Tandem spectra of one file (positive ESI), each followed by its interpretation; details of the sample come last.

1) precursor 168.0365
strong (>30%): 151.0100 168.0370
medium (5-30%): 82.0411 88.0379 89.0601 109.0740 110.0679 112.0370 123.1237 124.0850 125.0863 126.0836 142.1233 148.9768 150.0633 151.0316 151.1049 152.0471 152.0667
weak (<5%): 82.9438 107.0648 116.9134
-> Mass differences fit NH3 to 151.0100. By mass alone: 88.0379 C3H6NO2+. Formula candidates: C4H7N3NaO3+ 0.13. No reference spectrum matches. Elutes at 426 s.

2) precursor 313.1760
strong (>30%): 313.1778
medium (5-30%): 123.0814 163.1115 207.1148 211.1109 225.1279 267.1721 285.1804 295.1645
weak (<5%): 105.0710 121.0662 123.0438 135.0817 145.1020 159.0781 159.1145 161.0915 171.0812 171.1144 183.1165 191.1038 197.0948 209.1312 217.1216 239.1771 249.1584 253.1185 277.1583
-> Ion formula probably C20H25O3+. A better scan would help confirm this. Elutes at 467 s.
Assigned peaks: 313.1778 = C20H25O3+ precursor | 277.1583 = C20H21O+ loss of 2 H2O | 267.1721 = C19H23O+ loss of CH2O2 | 239.1771 = C18H23+ loss of C2H2O3 | 225.1279 = C16H17O+ loss of C4H8O2 | 217.1216 = C14H17O2+ loss of C6H8O | 211.1109 = C15H15O+ | 209.1312 = C16H17+ | 207.1148 = C16H15+ | 197.0948 = C14H13O+ | 183.1165 = C14H15+ | 171.1144 = C13H15+ | 171.0812 = C12H11O+ | 163.1115 = C11H15O+ | 145.1020 = C11H13+ | 135.0817 = C9H11O+ | 123.0814 = C8H11O+ | 123.0438 = C7H7O2+ | 121.0662 = C8H9O+ | 105.0710 = C8H9+

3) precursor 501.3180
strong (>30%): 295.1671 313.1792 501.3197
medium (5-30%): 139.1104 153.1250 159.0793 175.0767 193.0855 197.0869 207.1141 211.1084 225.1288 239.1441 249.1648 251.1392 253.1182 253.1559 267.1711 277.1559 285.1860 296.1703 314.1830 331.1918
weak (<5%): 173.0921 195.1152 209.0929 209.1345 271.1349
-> Ion formula probably C30H45O6+. A better scan would help confirm this. Elutes at 471 s.
Assigned peaks: 501.3197 = C30H45O6+ precursor | 331.1918 = C20H27O4+ | 313.1792 = C20H25O3+ | 295.1671 = C20H23O2+ | 285.1860 = C19H25O2+ | 271.1349 = C17H19O3+ | 267.1711 = C19H23O+ | 253.1559 = C18H21O+ | 249.1648 = C19H21+ | 239.1441 = C17H19O+ | 225.1288 = C16H17O+ | 209.1345 = C16H17+ | 207.1141 = C16H15+ | 195.1152 = C15H15+ | 193.0855 = C11H13O3+ | 175.0767 = C11H11O2+ | 159.0793 = C11H11O+ | 139.1104 = C9H15O+

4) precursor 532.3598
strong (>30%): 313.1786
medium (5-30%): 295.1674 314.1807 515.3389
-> C31H50NO6+; most likely C31H46O6 as [M+NH4]+. No structure assigned. Elutes at 473 s.
Assigned peaks: 515.3389 = C31H47O6+ loss of NH3 | 313.1786 = C20H25O3+

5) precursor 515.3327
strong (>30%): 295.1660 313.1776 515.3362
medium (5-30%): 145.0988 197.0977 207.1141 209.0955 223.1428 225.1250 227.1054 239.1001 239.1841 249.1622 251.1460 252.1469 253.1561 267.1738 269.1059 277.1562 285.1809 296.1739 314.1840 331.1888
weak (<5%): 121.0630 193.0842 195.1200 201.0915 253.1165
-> Ion formula probably C31H47O6+. Another ion of the same compound would help confirm this. Elutes at 475 s.
Assigned peaks: 515.3362 = C31H47O6+ precursor | 331.1888 = C20H27O4+ | 313.1776 = C20H25O3+ | 295.1660 = C20H23O2+ | 277.1562 = C20H21O+ | 267.1738 = C19H23O+ | 253.1561 = C18H21O+ | 251.1460 = C11H23O6+ | 249.1622 = C19H21+ | 227.1054 = C15H15O2+ | 225.1250 = C16H17O+ | 209.0955 = C15H13O+ | 207.1141 = C16H15+ | 201.0915 = C13H13O2+ | 197.0977 = C14H13O+ | 195.1200 = C8H19O5+ | 193.0842 = C11H13O3+ | 121.0630 = C8H9O+

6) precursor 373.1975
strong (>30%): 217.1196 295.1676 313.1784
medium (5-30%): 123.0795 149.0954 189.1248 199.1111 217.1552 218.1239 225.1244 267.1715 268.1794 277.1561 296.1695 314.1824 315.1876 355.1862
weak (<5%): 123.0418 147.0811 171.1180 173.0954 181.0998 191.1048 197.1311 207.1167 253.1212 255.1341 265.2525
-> Ion formula probably C22H29O5+. Elutes at 479 s.
Assigned peaks: 355.1862 = C22H27O4+ loss of H2O | 313.1784 = C20H25O3+ loss of C2H4O2 | 295.1676 = C20H23O2+ loss of C2H6O3 | 277.1561 = C20H21O+ loss of C2H8O4 | 267.1715 = C19H23O+ | 253.1212 = C17H17O2+ | 225.1244 = C16H17O+ | 217.1196 = C14H17O2+ | 207.1167 = C16H15+ | 199.1111 = C14H15O+ | 197.1311 = C15H17+ | 191.1048 = C12H15O2+ | 189.1248 = C13H17O+ | 181.0998 = C14H13+ | 173.0954 = C12H13O+ | 171.1180 = C13H15+ | 149.0954 = C10H13O+ | 147.0811 = C10H11O+ | 123.0795 = C8H11O+

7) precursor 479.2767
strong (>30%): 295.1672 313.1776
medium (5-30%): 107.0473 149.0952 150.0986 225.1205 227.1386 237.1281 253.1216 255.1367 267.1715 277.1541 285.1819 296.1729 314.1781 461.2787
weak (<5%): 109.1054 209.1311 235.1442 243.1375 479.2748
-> Ion formula probably C30H39O5+. A better scan would help confirm this. Elutes at 483 s.
Assigned peaks: 479.2748 = C30H39O5+ precursor | 313.1776 = C20H25O3+ | 295.1672 = C20H23O2+ | 285.1819 = C19H25O2+ | 267.1715 = C19H23O+ | 255.1367 = C17H19O2+ | 253.1216 = C17H17O2+ | 243.1375 = C16H19O2+ | 237.1281 = C17H17O+ | 209.1311 = C16H17+ | 149.0952 = C10H13O+ | 107.0473 = C7H7O+

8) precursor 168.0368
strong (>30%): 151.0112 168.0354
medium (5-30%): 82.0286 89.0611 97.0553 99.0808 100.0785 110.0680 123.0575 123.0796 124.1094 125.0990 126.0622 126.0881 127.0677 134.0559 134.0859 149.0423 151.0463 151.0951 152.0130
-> Mass differences fit NH3 to 151.0112. No formula scored well. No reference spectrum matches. Elutes at 486 s.

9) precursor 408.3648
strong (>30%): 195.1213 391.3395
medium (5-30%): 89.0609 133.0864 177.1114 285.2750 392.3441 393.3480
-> [M+NH4]+ of C22H46O5; a weak lead is 2-[2-[2-(2-tetradecoxyethoxy)ethoxy]ethoxy]ethanol, CCCCCCCCCCCCCCOCCOCCOCCOCCO or something close to it. Likely class: Organooxygen compounds. Elutes at 489 s.
Chance of each structure for C22H46O5 [M+NH4]+: 0.62 2-[2-[2-(2-tetradecoxyethoxy)ethoxy]ethoxy]ethanol, CCCCCCCCCCCCCCOCCOCCOCCOCCO | 0.38 none of these
Assigned peaks: 391.3395 = C22H47O5+ loss of NH3 | 195.1213 = C8H19O5+

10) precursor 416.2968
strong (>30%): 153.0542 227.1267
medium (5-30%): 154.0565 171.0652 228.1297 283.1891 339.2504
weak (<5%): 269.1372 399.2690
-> C22H42NO6+; most likely C22H38O6 as [M+NH4]+. No structure assigned. Elutes at 491 s.
Assigned peaks: 399.2690 = C22H39O6+ loss of NH3 | 339.2504 = C20H35O4+ loss of C2H7NO2 | 283.1891 = C16H27O4+ | 227.1267 = C12H19O4+ | 171.0652 = C8H11O4+ | 153.0542 = C8H9O3+

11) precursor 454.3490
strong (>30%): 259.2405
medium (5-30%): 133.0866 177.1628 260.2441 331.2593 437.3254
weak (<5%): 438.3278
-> C26H48NO5+; most likely C26H44O5 as [M+NH4]+. No structure assigned. Likely class: Prenol lipids. Elutes at 491 s.
Chance of each structure for C26H44O5 [M+NH4]+: 0.10 CC(C)C1=CC2CCC3C(C)(C(=O)OCCOCCOCCO)CCCC3(C)C2CC1 (in silico) | 0.90 none of these
Assigned peaks: 437.3254 = C26H45O5+ loss of NH3 | 259.2405 = C19H31+ | 177.1628 = C13H21+

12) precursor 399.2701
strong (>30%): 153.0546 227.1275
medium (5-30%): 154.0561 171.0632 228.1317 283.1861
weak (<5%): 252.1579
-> Ion formula probably C22H39O6+. Another ion of the same compound would help confirm this. Elutes at 492 s.
Assigned peaks: 227.1275 = C12H19O4+ | 171.0632 = C8H11O4+ | 153.0546 = C8H9O3+

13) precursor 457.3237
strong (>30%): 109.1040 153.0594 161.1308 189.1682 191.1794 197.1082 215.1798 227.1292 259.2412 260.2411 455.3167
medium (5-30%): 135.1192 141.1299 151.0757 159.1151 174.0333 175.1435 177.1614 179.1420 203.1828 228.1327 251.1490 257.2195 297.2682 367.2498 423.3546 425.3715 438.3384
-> Ion formula probably C24H45N2O6+. Another ion of the same compound would help confirm this. Elutes at 493 s.
Assigned peaks: 259.2412 = C19H31+ | 257.2195 = C14H29N2O2+ | 251.1490 = C11H23O6+ | 227.1292 = C12H19O4+ | 215.1798 = C16H23+ | 197.1082 = C13H13N2+ | 191.1794 = C14H23+ | 179.1420 = C12H19O+ | 175.1435 = C8H19N2O2+ | 161.1308 = C12H17+ | 159.1151 = C12H15+ | 151.0757 = C9H11O2+

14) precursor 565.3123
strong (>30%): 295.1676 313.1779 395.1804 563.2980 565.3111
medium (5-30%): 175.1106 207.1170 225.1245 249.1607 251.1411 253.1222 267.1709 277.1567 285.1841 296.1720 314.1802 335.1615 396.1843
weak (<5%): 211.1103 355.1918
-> Ion formula probably C34H45O7+. A better scan would help confirm this. Elutes at 504 s.
Assigned peaks: 565.3111 = C34H45O7+ precursor | 395.1804 = C24H27O5+ | 355.1918 = C22H27O4+ | 335.1615 = C22H23O3+ | 313.1779 = C20H25O3+ | 295.1676 = C20H23O2+ | 285.1841 = C19H25O2+ | 277.1567 = C20H21O+ | 267.1709 = C19H23O+ | 253.1222 = C17H17O2+ | 251.1411 = C18H19O+ | 249.1607 = C19H21+ | 225.1245 = C16H17O+ | 211.1103 = C15H15O+ | 207.1170 = C16H15+ | 175.1106 = C12H15O+

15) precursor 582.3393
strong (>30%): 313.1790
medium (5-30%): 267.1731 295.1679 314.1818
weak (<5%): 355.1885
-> C34H48NO7+; most likely C34H44O7 as [M+NH4]+. No structure assigned. A better scan would help confirm this. Elutes at 505 s.
Assigned peaks: 355.1885 = C22H27O4+ | 313.1790 = C20H25O3+ | 295.1679 = C20H23O2+ | 267.1731 = C19H23O+

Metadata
Source given for the study: eudicotyledons
MS platform: Maxis II q-TOF
Preparation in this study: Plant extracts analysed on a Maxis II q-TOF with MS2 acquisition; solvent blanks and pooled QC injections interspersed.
Material: main branch
Dataset: Various plant parts
Repository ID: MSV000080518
